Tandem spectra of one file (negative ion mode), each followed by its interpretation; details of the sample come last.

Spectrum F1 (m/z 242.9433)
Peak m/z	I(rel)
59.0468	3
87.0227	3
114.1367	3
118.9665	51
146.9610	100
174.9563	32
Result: Reads as inorganic or metal-containing ion. Retention time: 721 s. Collision energy 40.

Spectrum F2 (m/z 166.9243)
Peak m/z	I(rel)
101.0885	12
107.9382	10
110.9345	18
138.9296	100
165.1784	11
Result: Reads as inorganic or metal-containing ion. Retention time: 708 s. Collision energy 40.

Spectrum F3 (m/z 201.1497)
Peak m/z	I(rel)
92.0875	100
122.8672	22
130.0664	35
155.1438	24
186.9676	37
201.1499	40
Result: Best ion formula, uncertain: C11H21O3-. Much of the strong signal is not assigned to this ion. Retention time: 717 s. Collision energy 40.

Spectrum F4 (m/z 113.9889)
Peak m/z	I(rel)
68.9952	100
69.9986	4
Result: Likely Trifluoroacetic acid, O=C(O)C(F)(F)F (C2HF3O2, [M-H]-). Likely class: Carboxylic acids and derivatives. The selected precursor is its M+1 isotope peak. Retention time: 721 s. Collision energy 40.

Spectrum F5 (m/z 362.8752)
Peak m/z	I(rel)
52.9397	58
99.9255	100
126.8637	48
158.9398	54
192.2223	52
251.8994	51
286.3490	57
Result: Reads as inorganic or metal-containing ion. Retention time: 711 s. Collision energy 40.

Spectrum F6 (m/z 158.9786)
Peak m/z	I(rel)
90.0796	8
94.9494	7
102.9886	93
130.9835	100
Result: Likely magnesium adduct ion: MgC3H3O6-. This scan alone may not settle the call. Retention time: 719 s. Collision energy 40.

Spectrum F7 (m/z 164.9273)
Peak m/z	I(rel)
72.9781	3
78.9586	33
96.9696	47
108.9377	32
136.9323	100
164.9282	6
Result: Reads as inorganic or metal-containing ion. Retention time: 720 s. Collision energy 40.

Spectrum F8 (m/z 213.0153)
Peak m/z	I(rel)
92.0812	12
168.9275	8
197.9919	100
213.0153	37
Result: Best ion formula, uncertain: C7H5N2O6-. Retention time: 706 s. Collision energy 40.
Ranked candidates for C7H6N2O6 [M-H]-: 2-Methoxy-4,6-dinitrophenol, COc1cc([N+](=O)[O-])cc([N+](=O)[O-])c1O, p=13%; 3,5-dinitroguaiacol, COc1c(O)cc([N+](=O)[O-])cc1[N+](=O)[O-], p=5%; 2-methoxy-3,4-dinitrophenol, COc1c(O)ccc([N+](=O)[O-])c1[N+](=O)[O-], p=5%; not listed, p=77%

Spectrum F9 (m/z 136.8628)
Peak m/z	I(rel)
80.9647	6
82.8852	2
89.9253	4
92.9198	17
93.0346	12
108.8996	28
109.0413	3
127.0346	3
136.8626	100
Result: Reads as inorganic or metal-containing ion. The spectrum may be mixed. Retention time: 706 s. Collision energy 40.

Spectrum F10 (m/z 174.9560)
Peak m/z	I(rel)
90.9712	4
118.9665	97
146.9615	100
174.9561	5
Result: Likely calcium adduct ion: CaC3H3O6-. Retention time: 718 s. Collision energy 40.

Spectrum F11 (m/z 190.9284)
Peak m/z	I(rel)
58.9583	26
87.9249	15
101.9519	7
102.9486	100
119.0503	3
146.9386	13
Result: Reads as inorganic or metal-containing ion. Retention time: 708 s. Collision energy 40.

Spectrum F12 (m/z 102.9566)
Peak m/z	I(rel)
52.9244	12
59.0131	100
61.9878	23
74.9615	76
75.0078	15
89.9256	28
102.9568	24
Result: Reads as inorganic or metal-containing ion. This scan alone may not settle the call. Retention time: 716 s. Collision energy 40.

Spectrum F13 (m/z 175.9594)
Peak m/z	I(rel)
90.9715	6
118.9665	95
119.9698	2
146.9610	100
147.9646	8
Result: Reads as inorganic or metal-containing ion. Retention time: 710 s. Collision energy 40.

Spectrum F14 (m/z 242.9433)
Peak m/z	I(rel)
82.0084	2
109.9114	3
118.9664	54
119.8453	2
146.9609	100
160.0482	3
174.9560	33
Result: Reads as inorganic or metal-containing ion. Retention time: 711 s. Collision energy 40.

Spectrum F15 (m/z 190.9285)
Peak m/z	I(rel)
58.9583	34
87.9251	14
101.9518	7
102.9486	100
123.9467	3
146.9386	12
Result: Reads as inorganic or metal-containing ion. Retention time: 719 s. Collision energy 40.

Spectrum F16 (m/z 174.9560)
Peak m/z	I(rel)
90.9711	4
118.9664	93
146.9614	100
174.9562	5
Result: Likely calcium adduct ion: CaC3H3O6-. Retention time: 707 s. Collision energy 40.

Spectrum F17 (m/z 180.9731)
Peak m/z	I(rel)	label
63.9516	5
68.9951	55	CF3-
83.0249	12
86.9862	18	CHFNaO2- loss of C2F2O2
92.9197	100
112.9856	87	C2F3O2- loss of CHNaO2
136.9097	28
136.9838	6	C2HF3NaO2- loss of CO2
176.8488	5
Result: Best ion formula, uncertain: C3HF3NaO4-. Another ion of the same compound would help confirm this. Retention time: 720 s. Collision energy 40.

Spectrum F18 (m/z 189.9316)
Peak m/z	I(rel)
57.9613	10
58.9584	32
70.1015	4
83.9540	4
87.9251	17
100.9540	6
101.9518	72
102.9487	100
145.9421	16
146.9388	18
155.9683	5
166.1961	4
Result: Reads as inorganic or metal-containing ion. Retention time: 719 s. Collision energy 40.

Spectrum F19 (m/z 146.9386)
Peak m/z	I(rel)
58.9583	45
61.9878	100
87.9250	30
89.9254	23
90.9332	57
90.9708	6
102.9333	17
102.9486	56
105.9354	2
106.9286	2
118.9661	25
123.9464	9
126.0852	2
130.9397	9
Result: Reads as inorganic or metal-containing ion. The spectrum may be mixed. Retention time: 705 s. Collision energy 40.

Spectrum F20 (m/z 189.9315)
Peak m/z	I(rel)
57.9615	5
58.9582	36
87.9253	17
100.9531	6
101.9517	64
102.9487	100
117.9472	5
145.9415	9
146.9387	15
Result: Reads as inorganic or metal-containing ion. Retention time: 707 s. Collision energy 40.

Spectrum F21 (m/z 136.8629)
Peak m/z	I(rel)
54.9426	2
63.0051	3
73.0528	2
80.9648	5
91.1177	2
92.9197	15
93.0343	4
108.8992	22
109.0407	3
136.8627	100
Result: Reads as inorganic or metal-containing ion. Retention time: 717 s. Collision energy 40.

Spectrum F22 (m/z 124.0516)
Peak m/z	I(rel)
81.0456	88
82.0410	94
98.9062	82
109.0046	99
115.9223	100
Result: Likely formula C5H7N3O ([M-H]-, ion C5H6N3O-). Retention time: 715 s. Collision energy 40.

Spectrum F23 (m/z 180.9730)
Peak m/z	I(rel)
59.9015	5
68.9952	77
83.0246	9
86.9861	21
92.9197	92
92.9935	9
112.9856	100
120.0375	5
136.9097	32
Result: Reads as inorganic or metal-containing ion. Retention time: 709 s. Collision energy 40.

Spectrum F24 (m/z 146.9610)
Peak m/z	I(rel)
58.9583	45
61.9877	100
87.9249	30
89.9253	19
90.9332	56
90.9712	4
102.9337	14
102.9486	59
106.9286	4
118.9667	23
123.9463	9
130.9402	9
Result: Reads as inorganic or metal-containing ion. The spectrum may be mixed. Retention time: 708 s. Collision energy 40.

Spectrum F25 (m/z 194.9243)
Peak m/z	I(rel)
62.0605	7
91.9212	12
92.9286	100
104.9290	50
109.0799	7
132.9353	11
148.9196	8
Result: Reads as inorganic or metal-containing ion. Retention time: 713 s. Collision energy 40.

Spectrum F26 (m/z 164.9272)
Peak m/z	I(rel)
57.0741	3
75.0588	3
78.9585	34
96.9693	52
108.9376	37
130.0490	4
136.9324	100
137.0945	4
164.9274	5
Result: Reads as inorganic or metal-containing ion. Retention time: 708 s. Collision energy 40.

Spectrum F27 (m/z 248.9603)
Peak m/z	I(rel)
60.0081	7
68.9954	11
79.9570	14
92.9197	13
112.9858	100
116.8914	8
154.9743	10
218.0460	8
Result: Reads as inorganic or metal-containing ion. This scan alone may not settle the call. Retention time: 712 s. Collision energy 40.

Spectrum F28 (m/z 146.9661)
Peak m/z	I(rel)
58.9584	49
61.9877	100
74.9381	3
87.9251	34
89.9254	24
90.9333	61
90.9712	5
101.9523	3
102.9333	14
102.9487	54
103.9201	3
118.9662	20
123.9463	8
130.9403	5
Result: Reads as inorganic or metal-containing ion. The spectrum may be mixed. Retention time: 716 s. Collision energy 40.

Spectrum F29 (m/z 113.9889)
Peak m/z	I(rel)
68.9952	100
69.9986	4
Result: Likely Trifluoroacetic acid, O=C(O)C(F)(F)F (C2HF3O2, [M-H]-). Likely class: Carboxylic acids and derivatives. The selected precursor is its M+1 isotope peak. Retention time: 709 s. Collision energy 40.

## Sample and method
Organism: Canis lupus familiaris
Mass spectrometer: Thermo Q Exactive Orbitrap
Material: serum
Sample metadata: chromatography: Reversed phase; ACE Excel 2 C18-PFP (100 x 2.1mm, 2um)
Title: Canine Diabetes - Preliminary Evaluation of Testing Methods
